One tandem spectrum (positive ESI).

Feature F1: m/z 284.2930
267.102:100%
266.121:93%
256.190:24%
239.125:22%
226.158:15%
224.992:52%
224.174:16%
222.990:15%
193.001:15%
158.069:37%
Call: Tentative composition C18H38NO+. Much of the strong signal is not assigned to this ion. Retention 13.3 min.

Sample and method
Sample origin: Mus musculus
Method: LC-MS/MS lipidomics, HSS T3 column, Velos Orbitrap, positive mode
Strain: C57BL/6J
Material: lung
Study: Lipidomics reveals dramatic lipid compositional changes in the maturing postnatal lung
